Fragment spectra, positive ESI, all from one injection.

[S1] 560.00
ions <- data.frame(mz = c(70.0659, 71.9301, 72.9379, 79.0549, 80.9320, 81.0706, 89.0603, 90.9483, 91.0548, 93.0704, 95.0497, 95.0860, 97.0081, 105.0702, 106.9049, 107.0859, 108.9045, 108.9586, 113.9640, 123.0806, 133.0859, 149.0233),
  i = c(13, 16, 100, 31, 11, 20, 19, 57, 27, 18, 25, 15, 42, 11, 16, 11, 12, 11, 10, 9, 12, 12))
Reads as inorganic or metal-containing ion. This scan alone may not settle the call. Confidence 0.78. Elutes at 18.6 min.

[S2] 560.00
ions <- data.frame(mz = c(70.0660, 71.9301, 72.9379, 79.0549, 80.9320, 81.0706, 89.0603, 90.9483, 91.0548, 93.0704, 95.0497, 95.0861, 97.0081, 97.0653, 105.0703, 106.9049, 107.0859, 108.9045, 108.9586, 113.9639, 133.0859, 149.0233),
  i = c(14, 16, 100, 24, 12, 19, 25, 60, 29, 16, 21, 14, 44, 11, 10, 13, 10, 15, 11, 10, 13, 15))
Reads as inorganic or metal-containing ion. This scan alone may not settle the call. Confidence 0.78. Elutes at 18.5 min.

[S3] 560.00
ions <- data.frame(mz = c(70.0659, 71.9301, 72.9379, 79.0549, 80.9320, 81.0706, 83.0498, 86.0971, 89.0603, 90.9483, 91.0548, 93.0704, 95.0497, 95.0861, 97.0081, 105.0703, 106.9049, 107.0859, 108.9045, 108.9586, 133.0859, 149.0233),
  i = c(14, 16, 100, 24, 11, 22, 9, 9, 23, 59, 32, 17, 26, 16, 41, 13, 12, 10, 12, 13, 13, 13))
Reads as inorganic or metal-containing ion. This scan alone may not settle the call. Confidence 0.78. Elutes at 18.7 min.

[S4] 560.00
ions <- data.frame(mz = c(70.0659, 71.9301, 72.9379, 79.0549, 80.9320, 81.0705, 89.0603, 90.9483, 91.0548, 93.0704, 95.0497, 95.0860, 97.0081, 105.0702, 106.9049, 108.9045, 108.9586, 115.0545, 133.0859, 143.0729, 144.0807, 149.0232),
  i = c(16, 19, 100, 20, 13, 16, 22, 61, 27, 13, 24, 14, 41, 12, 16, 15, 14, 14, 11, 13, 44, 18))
Reads as inorganic or metal-containing ion. This scan alone may not settle the call. Confidence 0.78. Elutes at 18.7 min.

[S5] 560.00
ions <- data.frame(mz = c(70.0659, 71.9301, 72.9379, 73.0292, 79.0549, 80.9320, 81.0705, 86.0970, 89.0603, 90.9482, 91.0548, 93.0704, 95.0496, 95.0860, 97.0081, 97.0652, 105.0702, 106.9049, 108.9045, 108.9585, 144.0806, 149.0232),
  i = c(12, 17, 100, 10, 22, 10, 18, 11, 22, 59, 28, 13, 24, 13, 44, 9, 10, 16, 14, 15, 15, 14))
Reads as inorganic or metal-containing ion. This scan alone may not settle the call. Confidence 0.78. Elutes at 18.7 min.

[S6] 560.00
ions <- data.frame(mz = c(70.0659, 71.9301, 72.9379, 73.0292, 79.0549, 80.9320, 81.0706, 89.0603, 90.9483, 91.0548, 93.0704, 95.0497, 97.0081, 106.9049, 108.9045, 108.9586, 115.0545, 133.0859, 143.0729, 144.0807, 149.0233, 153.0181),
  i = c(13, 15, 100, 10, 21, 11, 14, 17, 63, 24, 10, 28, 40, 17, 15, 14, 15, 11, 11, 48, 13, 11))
Reads as inorganic or metal-containing ion. This scan alone may not settle the call. Confidence 0.78. Elutes at 18.8 min.

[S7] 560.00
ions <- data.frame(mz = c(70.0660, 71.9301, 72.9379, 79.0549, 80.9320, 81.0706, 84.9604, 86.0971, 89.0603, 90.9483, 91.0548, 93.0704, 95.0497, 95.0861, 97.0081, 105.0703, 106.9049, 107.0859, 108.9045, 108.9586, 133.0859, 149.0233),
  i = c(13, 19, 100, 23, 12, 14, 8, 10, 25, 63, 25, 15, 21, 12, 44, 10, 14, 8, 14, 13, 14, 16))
Reads as inorganic or metal-containing ion. This scan alone may not settle the call. Confidence 0.78. Elutes at 18.5 min.

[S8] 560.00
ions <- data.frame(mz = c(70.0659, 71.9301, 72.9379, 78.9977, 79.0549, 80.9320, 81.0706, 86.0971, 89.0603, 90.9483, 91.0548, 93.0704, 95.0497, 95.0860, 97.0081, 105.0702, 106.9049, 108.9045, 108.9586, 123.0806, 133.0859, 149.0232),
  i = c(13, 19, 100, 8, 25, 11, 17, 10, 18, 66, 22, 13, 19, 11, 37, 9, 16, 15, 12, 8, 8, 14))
Reads as inorganic or metal-containing ion. This scan alone may not settle the call. Confidence 0.78. Elutes at 18.7 min.

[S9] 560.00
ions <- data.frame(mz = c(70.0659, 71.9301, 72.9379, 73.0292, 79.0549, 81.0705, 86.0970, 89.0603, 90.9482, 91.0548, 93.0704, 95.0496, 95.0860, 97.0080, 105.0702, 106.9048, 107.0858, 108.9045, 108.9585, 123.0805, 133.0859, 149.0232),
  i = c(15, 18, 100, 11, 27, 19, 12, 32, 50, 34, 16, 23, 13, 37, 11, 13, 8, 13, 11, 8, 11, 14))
Reads as inorganic or metal-containing ion. This scan alone may not settle the call. Confidence 0.78. Elutes at 18.5 min.

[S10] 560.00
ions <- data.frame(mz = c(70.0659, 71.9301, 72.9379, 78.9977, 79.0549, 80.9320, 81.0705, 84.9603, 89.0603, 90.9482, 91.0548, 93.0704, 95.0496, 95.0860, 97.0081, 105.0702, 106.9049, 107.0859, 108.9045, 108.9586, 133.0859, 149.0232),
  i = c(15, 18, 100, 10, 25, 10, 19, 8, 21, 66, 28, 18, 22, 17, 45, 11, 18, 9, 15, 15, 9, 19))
Reads as inorganic or metal-containing ion. This scan alone may not settle the call. Confidence 0.78. Elutes at 18.6 min.

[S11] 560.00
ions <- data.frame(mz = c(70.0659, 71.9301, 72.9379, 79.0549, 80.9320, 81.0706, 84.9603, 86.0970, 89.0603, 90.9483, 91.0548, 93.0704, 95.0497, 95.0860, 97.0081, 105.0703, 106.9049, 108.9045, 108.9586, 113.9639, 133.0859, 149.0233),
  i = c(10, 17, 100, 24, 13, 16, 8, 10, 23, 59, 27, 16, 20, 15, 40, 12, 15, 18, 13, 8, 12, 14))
Reads as inorganic or metal-containing ion. This scan alone may not settle the call. Confidence 0.78. Elutes at 18.5 min.

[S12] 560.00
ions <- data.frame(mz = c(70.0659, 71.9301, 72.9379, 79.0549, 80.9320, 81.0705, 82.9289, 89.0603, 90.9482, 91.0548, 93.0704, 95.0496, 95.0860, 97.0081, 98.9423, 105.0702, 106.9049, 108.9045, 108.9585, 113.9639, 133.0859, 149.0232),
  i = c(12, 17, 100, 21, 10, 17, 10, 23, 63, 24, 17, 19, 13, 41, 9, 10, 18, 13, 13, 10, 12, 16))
Reads as inorganic or metal-containing ion. This scan alone may not settle the call. Confidence 0.78. Elutes at 18.6 min.

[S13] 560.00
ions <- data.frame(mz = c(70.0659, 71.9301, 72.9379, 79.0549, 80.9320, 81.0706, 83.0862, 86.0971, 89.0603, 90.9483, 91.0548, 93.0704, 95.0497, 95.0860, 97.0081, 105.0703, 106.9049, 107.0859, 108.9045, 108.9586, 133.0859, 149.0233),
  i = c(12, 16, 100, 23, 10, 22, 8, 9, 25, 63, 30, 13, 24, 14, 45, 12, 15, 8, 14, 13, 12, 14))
Reads as inorganic or metal-containing ion. This scan alone may not settle the call. Confidence 0.78. Elutes at 18.6 min.

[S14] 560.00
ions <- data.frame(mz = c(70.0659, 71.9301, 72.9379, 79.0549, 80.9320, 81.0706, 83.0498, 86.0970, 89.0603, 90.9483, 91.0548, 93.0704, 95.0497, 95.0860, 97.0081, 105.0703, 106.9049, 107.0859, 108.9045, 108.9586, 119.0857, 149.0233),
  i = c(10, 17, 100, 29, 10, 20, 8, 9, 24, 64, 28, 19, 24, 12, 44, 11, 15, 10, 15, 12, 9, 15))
Reads as inorganic or metal-containing ion. This scan alone may not settle the call. Confidence 0.78. Elutes at 18.6 min.

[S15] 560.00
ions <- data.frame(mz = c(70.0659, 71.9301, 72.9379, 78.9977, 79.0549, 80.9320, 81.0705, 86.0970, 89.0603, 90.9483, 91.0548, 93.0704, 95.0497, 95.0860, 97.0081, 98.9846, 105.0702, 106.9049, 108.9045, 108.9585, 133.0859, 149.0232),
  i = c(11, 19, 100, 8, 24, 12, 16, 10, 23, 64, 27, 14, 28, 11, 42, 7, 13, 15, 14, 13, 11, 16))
Reads as inorganic or metal-containing ion. Confidence 0.80. Elutes at 18.5 min.

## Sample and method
MS platform: Q Exactive
Sample: material: sewage sludge
Project: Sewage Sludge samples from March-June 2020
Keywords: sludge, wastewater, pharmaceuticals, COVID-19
